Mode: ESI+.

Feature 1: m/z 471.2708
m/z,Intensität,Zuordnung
81.0701,5,C6H9+
85.0763,100,C4H9N2+
95.0129,5,C5H3O2+
147.0444,7,C9H7O2+
177.1277,3,
254.2117,10,C15H28NO2+
259.1329,3,
297.2533,4,C17H33N2O2+ (loss of C6H6O6)
318.1702,10,
364.2125,5,C20H30NO5+ (loss of C3H9NO3)
371.1964,4,
399.2289,4,C23H31N2O4+ (loss of H8O4)
417.2392,19,C23H33N2O5+ (loss of 3 H2O)
435.2497,12,C23H35N2O6+ (loss of 2 H2O)
436.2336,10,C23H34NO7+ (loss of H2O + NH3)
453.2605,81,C23H37N2O7+ (loss of H2O)
Assignment: Tentative composition C23H39N2O8+. Estimated probability 0.63. RT 8.4 min.

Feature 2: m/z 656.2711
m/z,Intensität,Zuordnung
137.0599,12,C8H9O2+
145.0286,6,C9H5O2+
161.0599,11,C10H9O2+
167.0705,9,C9H11O3+
174.0678,5,
177.0548,15,C10H9O3+
193.0861,9,C11H13O3+
206.0731,5,
209.0810,5,C11H13O4+
221.0965,5,C16H13O+
234.0679,13,C16H10O2+•
235.0758,7,C16H11O2+
241.0862,29,C15H13O3+
249.0913,22,C17H13O2+
263.0705,11,C17H11O3+
266.0939,7,
269.0809,21,C16H13O4+
277.0859,18,C18H13O3+
281.1165,5,C18H17O3+
292.0734,5,
293.0805,7,C18H13O4+
301.1069,32,C17H17O5+
307.0960,13,C19H15O4+
309.1114,5,C19H17O4+
321.0760,4,C19H13O5+
325.1072,8,C19H17O5+
353.1027,100,C20H17O6+
385.1291,5,C21H21O7+
Assignment: Likely formula C34H38O12 ([M+NH4]+, ion C34H42NO12+). Estimated probability 0.86. RT 8.4 min.

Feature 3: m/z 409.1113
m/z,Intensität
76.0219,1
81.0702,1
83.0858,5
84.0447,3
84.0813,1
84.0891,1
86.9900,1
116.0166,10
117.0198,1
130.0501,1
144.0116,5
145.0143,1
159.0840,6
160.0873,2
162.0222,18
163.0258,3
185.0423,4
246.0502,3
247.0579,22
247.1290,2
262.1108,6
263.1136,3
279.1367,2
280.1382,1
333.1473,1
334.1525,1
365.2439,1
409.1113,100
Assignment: Likely formula C17H22O10 ([M+Na]+, ion C17H22NaO10+). RT 8.3 min.

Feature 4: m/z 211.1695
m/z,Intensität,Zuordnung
81.0701,22,C6H9+ (loss of C7H14O2)
83.0494,15,C5H7O+ (loss of C8H16O)
83.0858,10,C6H11+ (loss of C7H12O2)
91.0543,8,C7H7+ (loss of C6H16O2)
93.0700,16,C7H9+ (loss of C6H14O2)
95.0493,8,C6H7O+ (loss of C7H16O)
95.0856,43,C7H11+ (loss of C6H12O2)
99.0806,6,C6H11O+ (loss of C7H12O)
105.0700,11,C8H9+ (loss of C5H14O2)
107.0857,24,C8H11+ (loss of C5H12O2)
109.0650,13,C7H9O+ (loss of C6H14O)
109.1013,100,C8H13+ (loss of C5H10O2)
119.0857,27,
121.0649,14,
121.1013,15,C9H13+ (loss of C4H10O2)
123.0805,21,C8H11O+ (loss of C5H12O)
123.1169,16,C9H15+ (loss of C4H8O2)
133.1013,24,C10H13+ (loss of C3H10O2)
135.1170,65,C10H15+ (loss of C3H8O2)
137.0963,22,C9H13O+ (loss of C4H10O)
149.0600,25,
149.1327,9,C11H17+ (loss of C2H6O2)
151.1120,12,C10H15O+ (loss of C3H8O)
151.1484,15,C11H19+ (loss of C2H4O2)
167.0706,71,
175.1484,33,C13H19+ (loss of 2 H2O)
181.0861,18,
193.1590,22,C13H21O+ (loss of H2O)
Assignment: Likely formula C13H22O2 ([M+H]+, ion C13H23O2+). Estimated probability 0.81. RT 8.4 min.

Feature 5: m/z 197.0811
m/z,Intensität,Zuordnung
73.0288,15,C3H5O2+ (loss of C7H8O2)
107.0856,3,
125.0599,17,C7H9O2+ (loss of C3H4O2)
133.1014,4,
141.0548,3,
151.0393,100,C8H7O3+ (loss of C2H6O)
151.0748,4,
179.0706,23,C10H11O3+ (loss of H2O)
179.1064,5,
197.0809,6,precursor
Assignment: [M+H]+ of C10H12O4; best candidate, uncertain: beta-Hydroxypropiovanillone, COc1cc(C(=O)CCO)ccc1O. Class: Organooxygen compounds. Estimated probability 0.57. RT 8.3 min.
Chance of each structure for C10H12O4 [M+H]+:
  beta-Hydroxypropiovanillone, COc1cc(C(=O)CCO)ccc1O, p=57%
  3-hydroxy-1-(3-hydroxy-4-methoxyphenyl)propan-1-one, COc1ccc(C(=O)CCO)cc1O, p=3%
  none of these, p=40%

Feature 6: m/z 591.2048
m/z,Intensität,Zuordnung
71.0495,5,C4H7O+
85.0286,7,C4H5O2+
95.0106,3,C3H4NaO2+
113.0211,4,C3H6NaO3+
165.0183,1,
185.0421,6,C6H10NaO5+
201.0370,4,C6H10NaO6+
203.0527,11,C6H12NaO6+
217.0475,2,C10H10NaO4+
232.0709,22,C11H13NaO4+•
233.0790,2,C11H14NaO4+
266.1383,2,
299.0548,44,C16H11O6+
311.0550,1,
313.0707,3,C17H13O6+
325.0713,3,C18H13O6+
327.0503,28,
327.0846,2,
337.0706,2,
353.0298,3,
353.0678,1,
365.0665,2,
373.0556,7,
381.1240,3,
407.1327,1,
427.0666,15,
445.0768,3,C19H18NaO11+ (loss of C8H18O2)
591.2056,100,precursor
Assignment: [M+Na]+ of C27H36O13; a weak lead is COc1cc(C(O)C(CO)Oc2c(OC)cc(C=CCOC3OC(CO)C(O)C(O)C3O)cc2OC)ccc1O or something close to it. Estimated probability 0.51. RT 8.5 min.

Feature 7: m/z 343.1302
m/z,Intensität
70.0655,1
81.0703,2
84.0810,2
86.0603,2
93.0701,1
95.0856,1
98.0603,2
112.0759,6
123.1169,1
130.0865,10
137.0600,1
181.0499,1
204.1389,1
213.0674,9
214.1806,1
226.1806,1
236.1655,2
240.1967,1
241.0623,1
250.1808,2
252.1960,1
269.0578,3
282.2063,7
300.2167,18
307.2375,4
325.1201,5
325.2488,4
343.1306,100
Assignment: Losses from the precursor: H2O to 325.1201. Small ions: 130.0865 C6H12NO2+, 123.1169 C9H15+, 112.0759 C6H10NO+, 98.0603 C5H8NO+, 95.0856 C7H11+, 93.0701 C7H9+, 86.0603 C4H8NO+, 84.0810 C5H10N+, 81.0703 C6H9+, 70.0655 C4H8N+. RT 8.3 min.

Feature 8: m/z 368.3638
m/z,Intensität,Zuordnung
84.0810,3,
100.1122,100,C6H14N+
119.0493,6,C8H7O+
126.1280,5,C8H16N+
147.0443,7,
175.0393,13,
207.0656,27,
324.2175,8,
368.3643,58,precursor
Assignment: Likely formula C22H45N3O ([M+H]+, ion C22H46N3O+). Estimated probability 0.70. RT 8.3 min.
Chance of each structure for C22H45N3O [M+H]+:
  C=CCCCCCCCC(=O)N(CCCCN(C)C)CCCCN(C)C (in silico), p=20%
  none of these, p=80%

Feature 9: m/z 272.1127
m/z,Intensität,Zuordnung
73.0288,9,C3H5O2+ (loss of C9H13NO4)
81.0338,12,C5H5O+ (loss of C7H13NO5)
81.0701,12,C6H9+ (loss of C6H9NO6)
84.0447,6,C4H6NO+ (loss of C8H12O5)
85.0285,5,C4H5O2+ (loss of C8H13NO4)
96.0447,5,C5H6NO+ (loss of C7H12O5)
99.0442,16,C5H7O2+ (loss of C7H11NO4)
114.0554,5,C5H8NO2+ (loss of C7H10O4)
115.0392,7,C5H7O3+ (loss of C7H11NO3)
117.0548,11,C5H9O3+ (loss of C7H9NO3)
118.0653,11,C8H8N+ (loss of C4H10O6)
120.0446,36,C7H6NO+ (loss of C5H12O5)
122.0602,15,C7H8NO+ (loss of C5H10O5)
123.1170,20,C9H15+ (loss of C3H3NO6)
132.0446,89,C8H6NO+ (loss of C4H12O5)
134.0601,14,C8H8NO+ (loss of C4H10O5)
138.0551,12,C7H8NO2+ (loss of C5H10O4)
146.0602,12,C9H8NO+ (loss of C3H10O5)
150.0553,100,C8H8NO2+ (loss of C4H10O4)
158.0604,6,C10H8NO+ (loss of C2H10O5)
172.0759,21,C11H10NO+ (loss of CH8O5)
190.0869,6,C11H12NO2+ (loss of CH6O4)
200.0710,16,C12H10NO2+ (loss of H8O4)
218.0817,62,C12H12NO3+ (loss of 3 H2O)
226.0711,10,C10H12NO5+ (loss of C2H6O)
236.0923,14,C12H14NO4+ (loss of 2 H2O)
254.1026,22,C12H16NO5+ (loss of H2O)
272.1129,98,precursor
Assignment: [M+H]+ of C12H17NO6; best candidate, uncertain: O=C(O)c1ccccc1NCC(O)C(O)C(O)CO. Class: Benzene and substituted derivatives. Estimated probability 0.70. RT 8.3 min.
Chance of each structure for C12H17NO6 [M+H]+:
  O=C(O)c1ccccc1NCC(O)C(O)C(O)CO, p=70%
  none of these, p=30%

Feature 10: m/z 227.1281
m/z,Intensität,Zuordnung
71.0495,12,C4H7O+ (loss of C8H12O3)
79.0545,17,C6H7+ (loss of C6H12O4)
85.0650,100,C5H9O+ (loss of C7H10O3)
91.0543,12,C7H7+ (loss of C5H12O4)
93.0700,16,C7H9+ (loss of C5H10O4)
95.0493,10,C6H7O+ (loss of C6H12O3)
105.0700,14,C8H9+ (loss of C4H10O4)
107.0856,22,C8H11+ (loss of C4H8O4)
111.0443,14,C6H7O2+ (loss of C6H12O2)
119.0857,17,C9H11+ (loss of C3H8O4)
121.0650,13,C8H9O+ (loss of C4H10O3)
121.1013,21,C9H13+ (loss of C3H6O4)
125.0599,8,C7H9O2+ (loss of C5H10O2)
131.0857,65,C10H11+ (loss of C2H8O4)
135.1169,8,C10H15+ (loss of C2H4O4)
137.0963,8,C9H13O+ (loss of C3H6O3)
145.1014,29,C11H13+ (loss of CH6O4)
149.0963,70,C10H13O+ (loss of C2H6O3)
155.0704,10,C8H11O3+ (loss of C4H8O)
163.1120,28,C11H15O+ (loss of CH2O2 + H2O)
165.0913,12,C10H13O2+ (loss of C2H6O2)
167.0706,8,C9H11O3+ (loss of C3H8O)
167.1069,37,C10H15O2+ (loss of C2H4O2)
173.0963,9,C12H13O+ (loss of 3 H2O)
181.0499,12,
191.1069,66,C12H15O2+ (loss of 2 H2O)
209.1175,55,C12H17O3+ (loss of H2O)
227.1282,24,precursor
Assignment: Likely 12-hydroxyjasmonic acid, O=C(O)CC1CCC(=O)C1CC=CCCO (C12H18O4, [M+H]+). Class: Fatty Acyls. Estimated probability 0.87. RT 8.5 min.
Chance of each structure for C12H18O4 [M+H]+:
  12-hydroxyjasmonic acid, O=C(O)CC1CCC(=O)C1CC=CCCO, p=87%
  5-[2-(5-acetyloxolan-2-yl)ethyl]oxolan-2-one, CC(=O)C1CCC(CCC2CCC(=O)O2)O1, p=3%
  none of these, p=10%

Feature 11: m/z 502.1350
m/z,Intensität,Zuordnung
82.0654,8,C5H8N+
84.0810,11,C5H10N+
90.0551,8,C3H8NO2+
94.0653,3,
100.0758,42,C5H10NO+
112.0758,37,C6H10NO+
146.0814,13,C6H12NO3+
158.0815,100,C7H12NO3+
283.0602,3,
299.0548,55,C16H11O6+
311.0552,7,C17H11O6+ (loss of C7H13NO5)
313.0339,7,C16H9O7+ (loss of C8H15NO4)
315.0497,19,C16H11O7+ (loss of C8H13NO4)
323.0548,3,
327.0500,18,C17H11O7+ (loss of C7H13NO4)
329.0657,37,C17H13O7+ (loss of C7H11NO4)
339.0503,5,C18H11O7+ (loss of C6H13NO4)
339.0875,3,
353.0664,3,
357.0616,8,C18H13O8+ (loss of C6H11NO3)
367.0724,4,
386.0877,21,C19H16NO8+ (loss of C5H8O3)
395.0769,7,C21H15O8+ (loss of C3H9NO3)
413.0874,8,C21H17O9+ (loss of C3H7NO2)
440.0980,23,C22H18NO9+ (loss of C2H6O2)
Assignment: Likely formula C24H23NO11 ([M+H]+, ion C24H24NO11+). Estimated probability 0.81. RT 8.5 min.

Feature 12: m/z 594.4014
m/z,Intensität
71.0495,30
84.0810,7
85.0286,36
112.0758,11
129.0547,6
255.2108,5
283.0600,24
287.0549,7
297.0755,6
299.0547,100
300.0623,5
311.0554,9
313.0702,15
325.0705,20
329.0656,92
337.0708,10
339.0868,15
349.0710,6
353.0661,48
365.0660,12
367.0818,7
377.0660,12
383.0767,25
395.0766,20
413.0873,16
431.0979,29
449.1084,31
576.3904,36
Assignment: The ion is C33H56NO8+. This scan alone may not settle the call. Some main peaks are unassigned, so the spectrum may be mixed. RT 8.2 min.

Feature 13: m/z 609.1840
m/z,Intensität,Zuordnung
71.0495,21,C4H7O+
85.0286,27,C4H5O2+
298.0469,4,
299.0546,18,C16H11O6+
301.0703,7,C16H13O6+
311.0895,4,
313.0703,80,C17H13O6+
324.0631,6,
325.0704,10,C18H13O6+
327.0505,35,C17H11O7+
328.0580,10,C17H12O7+•
329.0654,5,C17H13O7+
339.0870,16,C19H15O6+
343.0817,100,C18H15O7+
353.1024,9,C20H17O6+
365.1033,7,C21H17O6+
367.0817,55,C20H15O7+
379.0820,7,
391.0817,5,
393.0978,25,
397.0926,18,C21H17O8+
409.0924,14,
411.1080,51,C22H19O8+ (loss of C6H14O7)
427.1053,14,
429.1198,10,C22H21O9+ (loss of C6H12O6)
445.1142,23,C22H21O10+ (loss of C6H12O5)
447.1292,5,C22H23O10+ (loss of C6H10O5)
463.1246,23,C22H23O11+ (loss of C6H10O4)
Assignment: [M+H]+ of C28H32O15; a weak lead is COc1cc2oc(-c3ccc(O)c(O)c3)cc(=O)c2c(O)c1C1OC(CO)C(O)C(O)C1OC1OC(C)C(O)C(O)C1O or something close to it. Class: Flavonoids. Estimated probability 0.52. RT 8.5 min.

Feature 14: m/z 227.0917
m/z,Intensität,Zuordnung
73.0288,29,C3H5O2+ (loss of C8H10O3)
95.0493,4,C6H7O+ (loss of C5H8O4)
123.0442,8,C7H7O2+ (loss of C4H8O3)
140.0470,48,C7H8O3+•
153.0548,3,
155.0705,63,C8H11O3+ (loss of C3H4O2)
167.0704,5,C9H11O3+ (loss of C2H4O2)
171.0655,7,C8H11O4+ (loss of C3H4O)
181.0498,100,C9H9O4+ (loss of C2H6O)
209.0812,20,C11H13O4+ (loss of H2O)
227.0919,13,precursor
Assignment: Likely COc1cc(C(=O)CCO)cc(OC)c1O (C11H14O5, [M+H]+). Class: Organooxygen compounds. Estimated probability 0.73. RT 8.4 min.
Chance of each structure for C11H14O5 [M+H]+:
  COc1cc(C(=O)CCO)cc(OC)c1O, p=73%
  none of these, p=27%

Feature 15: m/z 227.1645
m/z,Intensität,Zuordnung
71.0495,12,C4H7O+ (loss of C9H16O2)
73.0288,24,C3H5O2+ (loss of C10H18O)
79.0545,15,C6H7+ (loss of C7H16O3)
81.0701,22,C6H9+ (loss of C7H14O3)
83.0494,8,C5H7O+ (loss of C8H16O2)
93.0700,22,C7H9+ (loss of C6H14O3)
95.0493,11,C6H7O+ (loss of C7H16O2)
95.0857,21,C7H11+ (loss of C6H12O3)
97.1013,12,C7H13+ (loss of C6H10O3)
107.0857,48,C8H11+ (loss of C5H12O3)
109.1013,17,C8H13+ (loss of C5H10O3)
111.0806,9,C7H11O+ (loss of C6H12O2)
121.1013,19,C9H13+ (loss of C4H10O3)
123.0442,9,C7H7O2+ (loss of C6H16O)
125.0963,14,C8H13O+ (loss of C5H10O2)
133.1013,9,C10H13+ (loss of C3H10O3)
135.0806,14,
140.0469,46,
147.1170,10,C11H15+ (loss of C2H8O3)
149.1327,10,C11H17+ (loss of C2H6O3)
151.1120,13,C10H15O+ (loss of C3H8O2)
155.0705,62,C8H11O3+ (loss of C5H12)
163.1484,10,C12H19+ (loss of CH2O2 + H2O)
167.0705,14,
173.1328,16,C13H17+ (loss of 3 H2O)
181.0498,100,
191.1433,18,C13H19O+ (loss of 2 H2O)
209.0813,20,
Assignment: Likely formula C13H22O3 ([M+H]+, ion C13H23O3+). Estimated probability 0.92. RT 8.4 min.

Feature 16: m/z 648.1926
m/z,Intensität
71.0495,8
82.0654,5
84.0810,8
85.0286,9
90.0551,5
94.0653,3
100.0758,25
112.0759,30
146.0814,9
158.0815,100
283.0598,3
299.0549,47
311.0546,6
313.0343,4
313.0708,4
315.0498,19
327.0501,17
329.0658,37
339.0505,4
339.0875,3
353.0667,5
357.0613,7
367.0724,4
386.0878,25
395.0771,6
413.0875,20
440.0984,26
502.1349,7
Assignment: Tentative formulas, best first: C30H34NO15+ (100% of fragment height). If C30H34NO15+: fragments: 502.1349 C24H24NO11+, 440.0984 C22H18NO9+, 413.0875 C21H17O9+, 395.0771 C21H15O8+, 386.0878 C19H16NO8+, 357.0613 C18H13O8+, 353.0667 C19H13O7+, 329.0658 C17H13O7+, 327.0501 C17H11O7+, 315.0498 C16H11O7+, 313.0708 C17H13O6+, 313.0343 C16H9O7+, 311.0546 C17H11O6+, 299.0549 C16H11O6+, 158.0815 C7H12NO3+, 85.0286 C4H5O2+, 71.0495 C4H7O+. RT 8.5 min.

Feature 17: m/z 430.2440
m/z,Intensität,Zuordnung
81.0702,16,C6H9+
84.0810,13,C5H10N+ tetrahydropyridinium (piperidine type)
87.0443,3,
99.0442,18,C5H7O2+
102.0915,13,C5H12NO+
115.0391,20,C5H7O3+
123.1170,25,C9H15+
159.0655,38,C7H11O4+
176.0920,4,
216.1236,100,C10H18NO4+
242.1391,4,C12H20NO4+ (loss of C9H16O4)
299.0551,7,
314.0664,5,
430.2451,38,precursor
Assignment: Likely COC(=O)CCC(=O)OCCN1C(C)(C)CC(OC(=O)CCC(=O)OC)CC1(C)C (C21H35NO8, [M+H]+). Class: Carboxylic acids and derivatives. Estimated probability 0.77. RT 8.3 min.
Chance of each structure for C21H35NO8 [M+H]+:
  COC(=O)CCC(=O)OCCN1C(C)(C)CC(OC(=O)CCC(=O)OC)CC1(C)C, p=77%
  none of these, p=23%

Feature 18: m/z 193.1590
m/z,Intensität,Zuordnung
79.0545,8,C6H7+ (loss of C7H14O)
81.0337,5,C5H5O+ (loss of C8H16)
81.0701,7,C6H9+ (loss of C7H12O)
83.0494,5,C5H7O+ (loss of C8H14)
91.0543,5,C7H7+ (loss of C6H14O)
93.0700,5,C7H9+ (loss of C6H12O)
95.0493,5,C6H7O+ (loss of C7H14)
95.0856,13,C7H11+ (loss of C6H10O)
103.0544,9,C8H7+ (loss of C5H14O)
105.0700,95,C8H9+ (loss of C5H12O)
107.0856,11,C8H11+ (loss of C5H10O)
109.0649,5,C7H9O+ (loss of C6H12)
109.1013,20,C8H13+ (loss of C5H8O)
115.0544,17,
118.0414,7,
119.0857,16,C9H11+ (loss of C4H10O)
121.1013,11,C9H13+ (loss of C4H8O)
123.0805,12,C8H11O+ (loss of C5H10)
123.1168,4,C9H15+ (loss of C4H6O)
133.0650,94,
133.1012,15,C10H13+ (loss of C3H8O)
135.1169,20,C10H15+ (loss of C3H6O)
137.0962,10,C9H13O+ (loss of C4H8)
143.0605,7,
149.1328,5,C11H17+ (loss of C2H4O)
161.0600,100,
175.1484,18,C13H19+ (loss of H2O)
193.1589,30,precursor
Assignment: The ion is C13H21O+. Estimated probability 1.00. RT 8.4 min.

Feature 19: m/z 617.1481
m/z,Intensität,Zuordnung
70.0656,2,
71.0496,5,C4H7O+
84.0810,2,
85.0286,7,C4H5O2+
321.0373,6,C16H10NaO6+
351.0479,6,C17H12NaO7+
381.0593,4,
435.0689,5,C21H16NaO9+ (loss of C6H14O6)
437.0862,4,C21H18NaO9+ (loss of C6H12O6)
453.0802,33,C21H18NaO10+ (loss of C6H12O5)
455.0955,7,C21H20NaO10+ (loss of C6H10O5)
471.0905,49,C21H20NaO11+ (loss of C6H10O4)
497.1076,2,
599.1378,3,C27H28NaO14+ (loss of H2O)
617.1491,100,precursor
Assignment: Likely 2''-O-rhamnosylisoorietin, CC1OC(OC2C(c3c(O)cc4oc(-c5ccc(O)c(O)c5)cc(=O)c4c3O)OC(CO)C(O)C2O)C(O)C(O)C1O or a close isomer (C27H30O15, [M+Na]+). Estimated probability 0.88. RT 8.3 min.
Chance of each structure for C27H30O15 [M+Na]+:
  2''-O-rhamnosylisoorietin, CC1OC(OC2C(c3c(O)cc4oc(-c5ccc(O)c(O)c5)cc(=O)c4c3O)OC(CO)C(O)C2O)C(O)C(O)C1O, p=26%
  Orientin 2''-O-rhamnoside, CC1OC(OC2C(c3c(O)cc(O)c4c(=O)cc(-c5ccc(O)c(O)c5)oc34)OC(CO)C(O)C2O)C(O)C(O)C1O, p=6%
  CC1OC(OC2C(c3c(O)cc(O)c4c(=O)c(O)c(-c5ccc(O)cc5)oc34)OC(CO)C(O)C2O)C(O)C(O)C1O, p=3%
  none of these, p=65%

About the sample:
Organism listed for the study: Solanum lycopersicum
Instrument: Q Exactive
Study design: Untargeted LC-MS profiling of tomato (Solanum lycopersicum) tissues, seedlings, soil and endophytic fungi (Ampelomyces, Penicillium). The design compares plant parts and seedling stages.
Material: soil
Method: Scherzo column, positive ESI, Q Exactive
Extract: methanol-water (1:1)
Dataset: Tomato Endophyte Positive Mode
Tags: Tomato, Endophyte
